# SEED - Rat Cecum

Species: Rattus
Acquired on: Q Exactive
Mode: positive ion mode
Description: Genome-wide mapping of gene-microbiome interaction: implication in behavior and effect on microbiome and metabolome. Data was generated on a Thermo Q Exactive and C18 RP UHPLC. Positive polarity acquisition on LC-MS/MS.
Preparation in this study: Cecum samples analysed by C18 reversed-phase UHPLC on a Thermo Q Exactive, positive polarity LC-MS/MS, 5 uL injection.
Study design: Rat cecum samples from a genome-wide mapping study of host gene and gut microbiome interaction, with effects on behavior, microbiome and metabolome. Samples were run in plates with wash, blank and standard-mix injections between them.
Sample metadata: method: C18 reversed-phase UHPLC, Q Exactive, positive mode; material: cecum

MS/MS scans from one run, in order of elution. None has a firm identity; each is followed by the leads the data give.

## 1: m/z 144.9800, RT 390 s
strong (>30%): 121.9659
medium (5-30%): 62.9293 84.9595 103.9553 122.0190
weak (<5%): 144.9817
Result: Reads as inorganic or metal-containing ion.

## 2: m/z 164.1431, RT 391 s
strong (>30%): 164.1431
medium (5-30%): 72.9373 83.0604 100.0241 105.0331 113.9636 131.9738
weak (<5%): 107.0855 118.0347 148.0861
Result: Reads as inorganic or metal-containing ion. A better scan would help confirm this.

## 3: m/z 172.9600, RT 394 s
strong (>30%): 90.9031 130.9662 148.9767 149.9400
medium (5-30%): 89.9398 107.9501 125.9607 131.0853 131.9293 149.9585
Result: Reads as inorganic or metal-containing ion.

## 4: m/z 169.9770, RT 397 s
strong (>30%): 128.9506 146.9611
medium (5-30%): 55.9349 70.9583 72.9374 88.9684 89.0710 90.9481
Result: Reads as inorganic or metal-containing ion.

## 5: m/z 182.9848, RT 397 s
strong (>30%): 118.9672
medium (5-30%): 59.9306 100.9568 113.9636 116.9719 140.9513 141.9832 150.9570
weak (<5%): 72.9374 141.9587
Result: Reads as inorganic or metal-containing ion.

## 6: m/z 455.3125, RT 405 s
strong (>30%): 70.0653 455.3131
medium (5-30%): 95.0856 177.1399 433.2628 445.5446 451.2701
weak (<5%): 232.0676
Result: By mass alone: 95.0856 C7H11+, 70.0653 C4H8N+. No formula scored well. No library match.

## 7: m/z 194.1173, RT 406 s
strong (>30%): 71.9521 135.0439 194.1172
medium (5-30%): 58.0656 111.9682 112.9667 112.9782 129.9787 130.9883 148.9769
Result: C11H16NO2+; most likely C11H16NO2 as [M]+. No structure assigned.

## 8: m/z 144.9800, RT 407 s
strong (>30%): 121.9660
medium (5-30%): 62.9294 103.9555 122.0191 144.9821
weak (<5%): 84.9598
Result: Reads as inorganic or metal-containing ion. A better scan would help confirm this.

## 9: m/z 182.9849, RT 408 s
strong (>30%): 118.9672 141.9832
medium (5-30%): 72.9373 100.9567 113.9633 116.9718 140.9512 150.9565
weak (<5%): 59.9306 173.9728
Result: Reads as inorganic or metal-containing ion.

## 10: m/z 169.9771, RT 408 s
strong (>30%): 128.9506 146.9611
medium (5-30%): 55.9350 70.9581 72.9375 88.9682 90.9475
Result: Reads as inorganic or metal-containing ion.

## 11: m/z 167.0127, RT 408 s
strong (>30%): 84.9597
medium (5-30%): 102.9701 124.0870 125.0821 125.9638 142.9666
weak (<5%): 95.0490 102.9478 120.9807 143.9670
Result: Reads as inorganic or metal-containing ion.

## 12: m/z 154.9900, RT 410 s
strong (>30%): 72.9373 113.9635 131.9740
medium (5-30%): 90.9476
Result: Reads as inorganic or metal-containing ion.

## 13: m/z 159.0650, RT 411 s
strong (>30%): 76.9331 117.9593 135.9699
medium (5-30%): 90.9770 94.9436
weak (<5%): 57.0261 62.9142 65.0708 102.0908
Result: Reads as inorganic or metal-containing ion.

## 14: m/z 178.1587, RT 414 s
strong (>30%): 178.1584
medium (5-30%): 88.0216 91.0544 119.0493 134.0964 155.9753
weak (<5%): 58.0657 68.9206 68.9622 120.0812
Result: Tentative composition C12H20N+.

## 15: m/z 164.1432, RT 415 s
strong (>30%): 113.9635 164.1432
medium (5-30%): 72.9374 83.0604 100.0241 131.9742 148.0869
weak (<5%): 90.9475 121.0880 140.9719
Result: Reads as inorganic or metal-containing ion. A better scan would help confirm this.
